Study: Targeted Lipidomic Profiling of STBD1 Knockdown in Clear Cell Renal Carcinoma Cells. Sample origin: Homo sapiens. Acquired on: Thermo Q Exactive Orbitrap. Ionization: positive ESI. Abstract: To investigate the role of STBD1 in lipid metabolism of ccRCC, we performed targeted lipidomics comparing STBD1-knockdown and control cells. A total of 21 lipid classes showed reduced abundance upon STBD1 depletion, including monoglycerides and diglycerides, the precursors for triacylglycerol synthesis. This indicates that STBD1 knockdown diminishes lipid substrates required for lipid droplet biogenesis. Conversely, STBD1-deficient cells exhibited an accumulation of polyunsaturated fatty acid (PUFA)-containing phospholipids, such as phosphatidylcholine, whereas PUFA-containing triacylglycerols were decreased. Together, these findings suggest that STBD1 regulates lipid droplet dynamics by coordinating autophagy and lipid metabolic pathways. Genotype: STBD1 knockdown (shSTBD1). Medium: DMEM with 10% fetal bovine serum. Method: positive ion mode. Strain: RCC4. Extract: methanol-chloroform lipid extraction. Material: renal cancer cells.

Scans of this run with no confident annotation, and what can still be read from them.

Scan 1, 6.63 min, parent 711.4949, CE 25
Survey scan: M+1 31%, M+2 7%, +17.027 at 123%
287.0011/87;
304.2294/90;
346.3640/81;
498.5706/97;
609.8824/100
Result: Tentative composition C42H67N2O7+. Another ion of the same compound would help confirm this. Much of the strong signal is not assigned to this ion.

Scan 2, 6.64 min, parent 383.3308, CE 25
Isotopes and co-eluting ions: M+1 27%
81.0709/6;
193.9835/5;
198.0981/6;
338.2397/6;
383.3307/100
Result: Tentative composition C27H43O+. A better scan would help confirm this.

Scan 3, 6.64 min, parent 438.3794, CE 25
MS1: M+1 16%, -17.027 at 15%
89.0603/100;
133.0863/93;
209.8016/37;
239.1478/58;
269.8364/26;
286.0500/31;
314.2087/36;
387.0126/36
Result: Tentative composition C23H52NO6+. A better scan would help confirm this.

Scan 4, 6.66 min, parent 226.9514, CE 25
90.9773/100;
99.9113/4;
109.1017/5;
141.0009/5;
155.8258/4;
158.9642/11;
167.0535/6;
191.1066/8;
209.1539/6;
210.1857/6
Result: Reads as salt cluster ion (C3HO4F3Na3+).

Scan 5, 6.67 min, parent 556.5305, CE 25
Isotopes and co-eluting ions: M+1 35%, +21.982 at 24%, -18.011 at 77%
89.0604/14;
133.0861/14;
157.8555/6;
178.0508/6;
197.2100/6;
228.2324/19 (C14H30NO+);
256.2634/8;
282.9831/7;
556.5309/100 (C34H70NO4+ (precursor))
Result: Composition C34H70NO4+; not identified further. A better scan would help confirm this.

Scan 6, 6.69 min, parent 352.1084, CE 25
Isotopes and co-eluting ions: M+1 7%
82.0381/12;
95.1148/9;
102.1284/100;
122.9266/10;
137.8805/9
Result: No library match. Tentative formulas, best first: C9H22NO13+ 0.24. By mass alone: 102.1284 C6H16N+.

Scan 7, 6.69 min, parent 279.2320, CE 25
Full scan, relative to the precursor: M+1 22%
80.9488/80;
81.0706/30 (C6H9+);
85.1017/15 (C6H13+);
95.0862/32 (C7H11+);
107.0860/25 (C8H11+);
109.1017/24 (C8H13+);
121.1016/42 (C9H13+);
123.1167/19 (C9H15+);
124.1039/14;
133.1019/17 (C10H13+);
155.1431/18 (C10H19O+);
161.1342/17 (C12H17+);
261.2217/25 (C18H29O+ loss of H2O);
279.2317/100 (C18H31O2+ (precursor))
Result: Composition C18H31O2+; not identified further.

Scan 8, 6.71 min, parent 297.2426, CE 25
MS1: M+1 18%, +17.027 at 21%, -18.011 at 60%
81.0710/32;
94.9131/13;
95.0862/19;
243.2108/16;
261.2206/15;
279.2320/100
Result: Composition C18H33O3+; not identified further.

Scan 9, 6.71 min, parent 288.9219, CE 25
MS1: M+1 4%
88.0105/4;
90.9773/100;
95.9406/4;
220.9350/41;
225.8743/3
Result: Likely inorganic or metal-containing ion.

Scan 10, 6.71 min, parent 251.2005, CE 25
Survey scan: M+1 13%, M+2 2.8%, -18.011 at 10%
79.0546/9 (C6H7+);
81.0706/11 (C6H9+);
83.0863/9 (C6H11+);
85.1017/8 (C6H13+);
93.0707/15 (C7H9+);
95.0862/22 (C7H11+);
97.0653/16 (C6H9O+);
99.0812/8 (C6H11O+);
107.0860/13 (C8H11+);
109.1018/14 (C8H13+);
113.0968/12 (C7H13O+);
119.0859/19 (C9H11+);
121.1014/19 (C9H13+);
123.0807/10 (C8H11O+);
133.1013/14 (C10H13+);
133.8382/8;
135.0804/17 (C9H11O+);
135.1172/12 (C10H15+);
137.1327/8 (C10H17+);
147.1168/10 (C11H15+);
149.0964/10 (C10H13O+);
149.1320/11;
215.1799/31 (C16H23+ loss of 2 H2O);
223.9763/23;
233.1904/32 (C16H25O+ loss of H2O);
241.9879/66;
251.2012/100 (C16H27O2+ (precursor))
Result: Composition C16H27O2+; not identified further.

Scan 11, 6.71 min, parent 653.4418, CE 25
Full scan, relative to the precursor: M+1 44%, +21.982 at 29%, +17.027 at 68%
91.0545/3;
119.0859/100 (C9H11+);
133.0644/3;
142.9971/2;
349.9063/2
Result: Tentative composition C40H61O7+. Another ion of the same compound would help confirm this.

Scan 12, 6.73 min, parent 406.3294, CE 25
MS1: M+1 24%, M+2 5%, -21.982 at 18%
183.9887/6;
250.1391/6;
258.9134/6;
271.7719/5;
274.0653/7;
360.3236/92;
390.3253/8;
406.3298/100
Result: Tentative composition C23H45NNaO3+. A better scan would help confirm this.

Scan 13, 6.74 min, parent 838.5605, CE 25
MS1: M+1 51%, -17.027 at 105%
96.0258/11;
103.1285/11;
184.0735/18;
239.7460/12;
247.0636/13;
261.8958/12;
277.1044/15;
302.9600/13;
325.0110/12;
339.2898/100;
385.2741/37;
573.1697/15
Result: Composition C46H81NO10P+; not identified further.

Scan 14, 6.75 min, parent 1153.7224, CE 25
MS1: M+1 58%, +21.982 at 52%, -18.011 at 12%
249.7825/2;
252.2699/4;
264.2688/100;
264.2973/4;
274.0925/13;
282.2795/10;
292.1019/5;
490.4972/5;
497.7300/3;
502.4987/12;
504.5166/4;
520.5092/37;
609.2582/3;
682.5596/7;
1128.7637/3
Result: Composition C57H105N2O21+; not identified further.

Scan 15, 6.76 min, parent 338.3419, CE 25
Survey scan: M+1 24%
81.0706/30 (C6H9+);
83.0862/36 (C6H11+);
88.1129/55 (C5H14N+);
95.0860/22 (C7H11+);
97.1017/39 (C7H13+);
100.0759/16 (C5H10NO+);
109.1015/18 (C8H13+);
111.1176/25 (C8H15+);
114.0920/23 (C6H12NO+);
135.1174/14 (C10H15+);
137.1329/14 (C10H17+);
142.1239/12 (C8H16NO+);
149.1329/21 (C11H17+);
251.0306/11;
303.3043/15;
321.3156/38;
338.3428/100 (C22H44NO+ (precursor))
Result: Likely formula C22H43NO ([M+H]+, ion C22H44NO+).

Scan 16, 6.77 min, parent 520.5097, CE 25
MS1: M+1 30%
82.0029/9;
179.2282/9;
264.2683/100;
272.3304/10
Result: Tentative composition C34H66NO2+.

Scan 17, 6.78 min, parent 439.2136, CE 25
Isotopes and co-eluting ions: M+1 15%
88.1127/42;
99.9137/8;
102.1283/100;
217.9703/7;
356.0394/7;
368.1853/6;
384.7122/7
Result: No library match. No confident formula. By mass alone: 102.1283 C6H16N+, 88.1127 C5H14N+.

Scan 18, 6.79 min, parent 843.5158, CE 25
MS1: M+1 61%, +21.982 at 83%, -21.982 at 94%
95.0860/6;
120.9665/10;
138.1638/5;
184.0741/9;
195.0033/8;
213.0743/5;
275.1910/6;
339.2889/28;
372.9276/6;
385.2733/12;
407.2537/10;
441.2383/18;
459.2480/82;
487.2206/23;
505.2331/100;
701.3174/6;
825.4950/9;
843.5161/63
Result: Composition C46H77NaO10P+; not identified further.

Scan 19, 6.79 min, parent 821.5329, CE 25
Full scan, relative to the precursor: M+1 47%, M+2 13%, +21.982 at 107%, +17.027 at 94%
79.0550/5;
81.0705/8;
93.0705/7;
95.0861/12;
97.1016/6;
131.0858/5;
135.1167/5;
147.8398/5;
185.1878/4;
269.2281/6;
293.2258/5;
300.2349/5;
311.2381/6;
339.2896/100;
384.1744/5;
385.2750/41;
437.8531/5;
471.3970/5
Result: Tentative composition C46H78O10P+.
